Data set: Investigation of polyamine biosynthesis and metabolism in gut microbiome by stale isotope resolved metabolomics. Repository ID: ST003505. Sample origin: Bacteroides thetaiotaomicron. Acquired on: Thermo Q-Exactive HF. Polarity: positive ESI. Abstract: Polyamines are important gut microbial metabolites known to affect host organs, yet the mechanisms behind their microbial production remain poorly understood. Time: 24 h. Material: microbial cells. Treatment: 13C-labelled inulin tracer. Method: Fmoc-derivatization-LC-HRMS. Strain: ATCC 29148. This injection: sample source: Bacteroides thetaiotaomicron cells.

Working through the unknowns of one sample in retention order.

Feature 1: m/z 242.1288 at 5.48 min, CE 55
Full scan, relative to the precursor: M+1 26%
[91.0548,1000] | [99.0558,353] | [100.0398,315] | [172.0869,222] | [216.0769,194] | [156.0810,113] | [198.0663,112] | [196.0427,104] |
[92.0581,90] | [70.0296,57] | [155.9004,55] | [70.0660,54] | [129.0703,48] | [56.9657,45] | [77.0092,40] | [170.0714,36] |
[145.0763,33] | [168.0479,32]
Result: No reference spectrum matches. Formula: undetermined. By mass alone: 156.0810 C11H10N+, 99.0558 C4H7N2O+, 91.0548 C7H7+.

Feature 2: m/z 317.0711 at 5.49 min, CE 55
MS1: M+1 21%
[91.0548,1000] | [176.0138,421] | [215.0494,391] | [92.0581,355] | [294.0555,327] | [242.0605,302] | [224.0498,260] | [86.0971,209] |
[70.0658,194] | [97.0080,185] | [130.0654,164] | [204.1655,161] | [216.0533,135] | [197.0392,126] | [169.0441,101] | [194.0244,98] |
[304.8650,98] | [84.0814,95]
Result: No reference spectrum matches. Formula: undetermined. By mass alone: 130.0654 C9H8N+, 91.0548 C7H7+, 86.0971 C5H12N+, 84.0814 C5H10N+, 70.0658 C4H8N+.

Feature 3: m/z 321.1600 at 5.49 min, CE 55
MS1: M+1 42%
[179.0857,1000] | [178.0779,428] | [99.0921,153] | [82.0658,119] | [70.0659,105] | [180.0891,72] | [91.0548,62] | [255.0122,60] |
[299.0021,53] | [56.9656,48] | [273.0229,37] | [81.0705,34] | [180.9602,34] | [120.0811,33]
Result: Tentative composition C20H21N2O2+. Likely class: Fluorenes. (p = 0.65).
Peak assignments: 70.0659: C4H8N+ | 82.0658: C5H8N+ | 91.0548: C7H7+ | 99.0921: C5H11N2+ | 178.0779: C14H10+• | 179.0857: C14H11+

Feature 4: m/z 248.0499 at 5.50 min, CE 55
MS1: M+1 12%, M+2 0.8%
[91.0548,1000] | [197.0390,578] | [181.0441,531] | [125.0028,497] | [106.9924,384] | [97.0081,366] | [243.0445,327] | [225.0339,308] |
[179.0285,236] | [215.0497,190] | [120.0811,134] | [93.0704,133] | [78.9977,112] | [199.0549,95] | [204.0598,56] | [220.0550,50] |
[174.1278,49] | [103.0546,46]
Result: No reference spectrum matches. Formula: undetermined. By mass alone: 93.0704 C7H9+, 91.0548 C7H7+.

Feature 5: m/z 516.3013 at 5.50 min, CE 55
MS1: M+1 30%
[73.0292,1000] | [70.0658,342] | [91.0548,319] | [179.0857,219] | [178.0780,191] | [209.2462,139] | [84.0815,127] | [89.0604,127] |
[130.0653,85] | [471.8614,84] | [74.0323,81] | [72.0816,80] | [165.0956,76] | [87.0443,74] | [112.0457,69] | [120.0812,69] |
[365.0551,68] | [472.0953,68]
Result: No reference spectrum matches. Formula candidates: C22H46NO12+ (score 0.51, explains 66%). If C22H46NO12+: assigned ions: 179.0857 C14H11+, 91.0548 C7H7+, 89.0604 C4H9O2+, 87.0443 C4H7O2+, 73.0292 C3H5O2+.

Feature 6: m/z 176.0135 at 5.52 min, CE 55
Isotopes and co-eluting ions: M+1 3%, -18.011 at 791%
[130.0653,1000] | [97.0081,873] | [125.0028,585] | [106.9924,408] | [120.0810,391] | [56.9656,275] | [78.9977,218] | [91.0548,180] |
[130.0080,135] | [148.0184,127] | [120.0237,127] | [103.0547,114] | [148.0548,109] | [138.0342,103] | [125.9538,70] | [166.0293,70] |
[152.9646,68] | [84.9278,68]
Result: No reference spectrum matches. Formula: undetermined. Losses from the precursor: CO to 148.0184, CH2O2 to 130.0080.

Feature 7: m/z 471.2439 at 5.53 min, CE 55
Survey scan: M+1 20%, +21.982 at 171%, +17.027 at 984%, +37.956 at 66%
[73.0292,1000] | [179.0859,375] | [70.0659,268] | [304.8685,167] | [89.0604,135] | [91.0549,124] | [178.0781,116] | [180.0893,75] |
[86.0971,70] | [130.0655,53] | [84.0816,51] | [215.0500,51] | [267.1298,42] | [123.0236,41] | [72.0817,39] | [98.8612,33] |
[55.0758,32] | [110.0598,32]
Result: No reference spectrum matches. Formula: undetermined. By mass alone: 130.0655 C9H8N+, 91.0549 C7H7+, 89.0604 C4H9O2+, 86.0971 C5H12N+, 84.0816 C5H10N+, 73.0292 C3H5O2+.

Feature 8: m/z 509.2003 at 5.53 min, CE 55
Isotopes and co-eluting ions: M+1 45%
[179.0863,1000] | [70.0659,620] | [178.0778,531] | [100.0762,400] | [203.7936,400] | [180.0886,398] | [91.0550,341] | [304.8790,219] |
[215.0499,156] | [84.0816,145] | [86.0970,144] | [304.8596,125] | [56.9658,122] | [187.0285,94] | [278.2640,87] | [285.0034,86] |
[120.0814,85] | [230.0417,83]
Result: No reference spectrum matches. Formula: undetermined. By mass alone: 120.0814 C8H10N+, 100.0762 C5H10NO+, 91.0550 C7H7+, 86.0970 C5H12N+, 84.0816 C5H10N+, 70.0659 C4H8N+.
